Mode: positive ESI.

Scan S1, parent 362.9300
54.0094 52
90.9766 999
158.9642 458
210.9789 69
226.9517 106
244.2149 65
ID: Probably not a sample metabolite as such: salt cluster ion, C2H9O10SNa6+. Estimated probability 0.97. Observed at 702 s.

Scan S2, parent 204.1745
51.4772 26
70.3053 28
89.3299 27
99.2703 28
162.1277 200 C11H16N+ loss of C3H6
204.1746 999 precursor
ID: Ion formula C14H22N+; adduct and structure open. This scan alone may not settle the call. Estimated probability 0.98. Observed at 702 s.

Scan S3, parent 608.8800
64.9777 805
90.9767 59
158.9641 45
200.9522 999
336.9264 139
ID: Likely inorganic or metal-containing ion. Estimated probability 0.80. Observed at 707 s.

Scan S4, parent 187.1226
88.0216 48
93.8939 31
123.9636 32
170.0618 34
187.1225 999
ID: Tentative composition C12H15N2+. This scan alone may not settle the call. Observed at 701 s.

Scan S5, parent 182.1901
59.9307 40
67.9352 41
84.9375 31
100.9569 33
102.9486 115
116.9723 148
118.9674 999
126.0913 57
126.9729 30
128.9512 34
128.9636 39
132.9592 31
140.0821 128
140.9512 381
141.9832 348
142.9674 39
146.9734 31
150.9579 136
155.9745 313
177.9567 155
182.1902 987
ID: Ion formula C12H24N+; adduct and structure open. This scan alone may not settle the call. Some main peaks are unassigned, so the spectrum may be mixed. Observed at 706 s.

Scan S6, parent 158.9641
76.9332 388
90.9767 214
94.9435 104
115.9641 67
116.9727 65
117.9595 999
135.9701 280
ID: Likely inorganic or metal-containing ion. Estimated probability 0.80. Observed at 711 s.

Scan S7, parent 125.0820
83.0604 153 C4H7N2+ loss of CH2N2
84.0443 95
84.0556 93 C3H6N3+ loss of C2H3N
84.0636 15
84.0808 41
107.0603 64
125.0821 999 precursor
ID: Tentative composition C5H9N4+. Estimated probability 0.88. Observed at 703 s.

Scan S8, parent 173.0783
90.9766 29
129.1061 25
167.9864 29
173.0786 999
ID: Likely inorganic or metal-containing ion. This scan alone may not settle the call. Estimated probability 0.77. Observed at 701 s.

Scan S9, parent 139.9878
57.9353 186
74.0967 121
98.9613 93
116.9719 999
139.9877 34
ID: Likely inorganic or metal-containing ion. This scan alone may not settle the call. Estimated probability 0.78. Observed at 710 s.

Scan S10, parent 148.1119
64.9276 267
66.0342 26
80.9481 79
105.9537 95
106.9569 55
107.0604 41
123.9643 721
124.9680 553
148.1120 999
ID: Ion formula C10H14N+; adduct and structure open. May be an in-source fragment. Some main peaks are unassigned, so the spectrum may be mixed. Observed at 706 s.

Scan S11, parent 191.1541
133.0647 41
148.0877 46
148.1120 999 C10H14N+ loss of C2H5N
149.0824 33
149.1166 55
150.1023 51
174.1276 56 C12H16N+ loss of NH3
191.1543 899 precursor
ID: Ion C12H19N2+, likely [M+H]+ of C12H18N2; structure open. Estimated probability 0.86. Observed at 708 s.

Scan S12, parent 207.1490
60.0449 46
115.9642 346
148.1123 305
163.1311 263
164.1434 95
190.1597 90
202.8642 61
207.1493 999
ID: Tentative composition C12H19N2O+. Observed at 704 s.

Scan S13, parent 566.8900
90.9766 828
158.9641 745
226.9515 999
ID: Likely inorganic or metal-containing ion. Estimated probability 0.80. Observed at 708 s.

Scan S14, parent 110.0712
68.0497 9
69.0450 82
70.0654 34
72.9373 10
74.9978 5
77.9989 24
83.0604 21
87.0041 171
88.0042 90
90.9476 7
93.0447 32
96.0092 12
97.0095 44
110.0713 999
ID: Ion formula C5H8N3+; adduct and structure open. This scan alone may not settle the call. Observed at 710 s.

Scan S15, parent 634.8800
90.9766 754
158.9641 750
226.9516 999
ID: Likely inorganic or metal-containing ion. Estimated probability 0.80. Observed at 709 s.

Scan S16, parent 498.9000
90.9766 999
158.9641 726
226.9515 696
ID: Probably not a sample metabolite as such: salt cluster ion, C7H3O10F6Na6+. Estimated probability 0.96. Observed at 707 s.

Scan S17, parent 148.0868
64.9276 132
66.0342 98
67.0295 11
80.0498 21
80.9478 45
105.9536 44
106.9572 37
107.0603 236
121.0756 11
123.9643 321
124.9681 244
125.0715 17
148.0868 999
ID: Tentative composition C8H10N3+. May be an in-source fragment. Observed at 710 s.

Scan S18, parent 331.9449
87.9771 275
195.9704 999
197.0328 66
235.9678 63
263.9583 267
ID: Likely inorganic or metal-containing ion. Estimated probability 0.80. Observed at 703 s.

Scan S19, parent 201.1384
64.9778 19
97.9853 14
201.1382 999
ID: Tentative composition C13H17N2+. This scan alone may not settle the call. Observed at 705 s.

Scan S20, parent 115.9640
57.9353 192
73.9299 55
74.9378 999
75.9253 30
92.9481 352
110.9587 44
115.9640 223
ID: Likely inorganic or metal-containing ion. Estimated probability 0.80. Observed at 711 s.

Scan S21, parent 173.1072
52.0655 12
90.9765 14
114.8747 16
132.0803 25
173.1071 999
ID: Ion formula C11H13N2+; adduct and structure open. Observed at 701 s.

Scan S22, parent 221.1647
74.1046 30
87.9770 82
122.0961 64 C8H12N+ loss of C5H9NO
136.1122 40 C9H14N+ loss of C4H7NO
162.1276 184 C11H16N+ loss of C2H5NO
221.1647 999 precursor
ID: Ion C13H21N2O+, likely [M+H]+ of C13H20N2O; structure open. Estimated probability 0.89. Observed at 704 s.

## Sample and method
Organism or sample type: Rattus norvegicus
Instrument: Q Exactive
Method: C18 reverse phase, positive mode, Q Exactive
Setting: site MI
Extract: 50% MeOH
Material: cecum
Title: CMI - SEED - Cecum Metabolomics
